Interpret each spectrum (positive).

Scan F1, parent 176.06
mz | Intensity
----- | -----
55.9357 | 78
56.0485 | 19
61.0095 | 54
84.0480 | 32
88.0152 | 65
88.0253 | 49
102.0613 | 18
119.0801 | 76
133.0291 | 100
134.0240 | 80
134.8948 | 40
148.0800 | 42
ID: Likely inorganic or metal-containing ion. This scan alone may not settle the call. (p = 0.78). Elutes at 5.4 min.

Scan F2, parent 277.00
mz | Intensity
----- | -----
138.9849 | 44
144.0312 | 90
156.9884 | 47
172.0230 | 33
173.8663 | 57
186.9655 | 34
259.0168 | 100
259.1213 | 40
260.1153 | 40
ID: Likely inorganic or metal-containing ion. This scan alone may not settle the call. (p = 0.78). Elutes at 5.4 min.

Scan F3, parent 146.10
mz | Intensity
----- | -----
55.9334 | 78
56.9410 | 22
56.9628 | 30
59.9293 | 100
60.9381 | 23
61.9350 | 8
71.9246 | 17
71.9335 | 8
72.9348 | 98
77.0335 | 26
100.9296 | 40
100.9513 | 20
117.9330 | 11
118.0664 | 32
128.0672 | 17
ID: Likely inorganic or metal-containing ion. (p = 0.80). Elutes at 5.4 min.

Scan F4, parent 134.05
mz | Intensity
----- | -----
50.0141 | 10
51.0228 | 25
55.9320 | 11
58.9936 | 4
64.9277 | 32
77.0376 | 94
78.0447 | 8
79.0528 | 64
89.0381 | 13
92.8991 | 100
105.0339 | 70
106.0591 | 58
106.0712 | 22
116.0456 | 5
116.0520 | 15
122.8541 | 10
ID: Likely inorganic or metal-containing ion. This scan alone may not settle the call. (p = 0.78). Elutes at 5.4 min.

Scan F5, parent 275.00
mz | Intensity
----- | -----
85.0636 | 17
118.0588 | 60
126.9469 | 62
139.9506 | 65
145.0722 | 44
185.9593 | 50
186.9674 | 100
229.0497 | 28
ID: Likely inorganic or metal-containing ion. This scan alone may not settle the call. (p = 0.78). Elutes at 5.4 min.

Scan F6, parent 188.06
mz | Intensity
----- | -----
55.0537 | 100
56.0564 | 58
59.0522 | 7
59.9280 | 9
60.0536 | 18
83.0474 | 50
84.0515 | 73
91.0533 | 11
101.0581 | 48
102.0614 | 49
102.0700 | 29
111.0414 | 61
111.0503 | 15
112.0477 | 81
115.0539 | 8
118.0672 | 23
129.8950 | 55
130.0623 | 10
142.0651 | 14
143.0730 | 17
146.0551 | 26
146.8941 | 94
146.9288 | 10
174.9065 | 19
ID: Likely inorganic or metal-containing ion. This scan alone may not settle the call. (p = 0.78). Elutes at 5.4 min.

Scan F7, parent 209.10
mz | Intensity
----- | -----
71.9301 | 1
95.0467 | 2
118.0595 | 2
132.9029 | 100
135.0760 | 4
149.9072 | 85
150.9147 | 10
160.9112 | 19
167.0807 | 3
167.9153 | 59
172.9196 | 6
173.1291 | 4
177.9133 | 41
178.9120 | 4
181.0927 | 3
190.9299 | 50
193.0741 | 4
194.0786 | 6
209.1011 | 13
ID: Likely inorganic or metal-containing ion. (p = 0.80). Elutes at 5.3 min.

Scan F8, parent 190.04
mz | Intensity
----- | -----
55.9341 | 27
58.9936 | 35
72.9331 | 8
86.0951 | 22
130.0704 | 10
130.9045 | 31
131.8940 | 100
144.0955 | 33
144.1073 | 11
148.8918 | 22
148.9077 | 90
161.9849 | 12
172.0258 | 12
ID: Likely inorganic or metal-containing ion. This scan alone may not settle the call. (p = 0.78). Elutes at 5.4 min.

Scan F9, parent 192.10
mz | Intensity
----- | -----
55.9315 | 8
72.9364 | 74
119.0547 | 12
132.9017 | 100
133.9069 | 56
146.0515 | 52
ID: Likely inorganic or metal-containing ion. This scan alone may not settle the call. (p = 0.78). Elutes at 5.4 min.

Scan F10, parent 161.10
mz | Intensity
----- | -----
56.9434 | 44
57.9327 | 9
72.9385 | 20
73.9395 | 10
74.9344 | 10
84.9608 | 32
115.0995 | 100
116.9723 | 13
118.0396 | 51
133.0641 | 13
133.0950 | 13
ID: Likely inorganic or metal-containing ion. This scan alone may not settle the call. (p = 0.78). Elutes at 5.4 min.

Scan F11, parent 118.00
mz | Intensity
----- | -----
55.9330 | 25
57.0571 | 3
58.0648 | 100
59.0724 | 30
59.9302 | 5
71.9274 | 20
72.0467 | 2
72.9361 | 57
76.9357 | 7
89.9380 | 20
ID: Likely inorganic or metal-containing ion. (p = 0.80). Elutes at 5.4 min.

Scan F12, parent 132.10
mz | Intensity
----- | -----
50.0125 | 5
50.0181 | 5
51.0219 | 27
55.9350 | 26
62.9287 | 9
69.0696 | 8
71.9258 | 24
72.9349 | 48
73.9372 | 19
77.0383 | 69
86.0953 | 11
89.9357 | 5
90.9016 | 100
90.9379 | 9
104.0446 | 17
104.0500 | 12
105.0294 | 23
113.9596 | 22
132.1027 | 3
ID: Low-mass fragments fit 69.0696 C5H9+. The spectrum may be mixed. Elutes at 5.4 min.

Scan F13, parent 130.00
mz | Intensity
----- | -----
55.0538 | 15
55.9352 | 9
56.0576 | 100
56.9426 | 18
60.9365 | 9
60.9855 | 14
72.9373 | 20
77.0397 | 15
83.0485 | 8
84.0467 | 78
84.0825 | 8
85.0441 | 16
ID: Likely inorganic or metal-containing ion. This scan alone may not settle the call. (p = 0.78). Elutes at 5.4 min.

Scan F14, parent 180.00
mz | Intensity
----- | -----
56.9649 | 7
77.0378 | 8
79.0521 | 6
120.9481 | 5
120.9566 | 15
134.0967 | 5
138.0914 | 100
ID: Likely inorganic or metal-containing ion. This scan alone may not settle the call. (p = 0.78). Elutes at 5.3 min.

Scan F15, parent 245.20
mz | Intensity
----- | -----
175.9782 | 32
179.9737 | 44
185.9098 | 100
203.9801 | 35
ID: Likely inorganic or metal-containing ion. This scan alone may not settle the call. (p = 0.78). Elutes at 5.3 min.

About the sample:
Organism: Mus musculus
Mass spectrometer: ABI Sciex 5600 TripleTOF
Study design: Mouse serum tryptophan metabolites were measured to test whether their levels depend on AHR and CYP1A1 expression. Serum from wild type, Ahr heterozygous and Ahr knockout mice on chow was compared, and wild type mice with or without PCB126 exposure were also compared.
Genotype: wild type
Treatment: none (chow diet)
Material: serum
This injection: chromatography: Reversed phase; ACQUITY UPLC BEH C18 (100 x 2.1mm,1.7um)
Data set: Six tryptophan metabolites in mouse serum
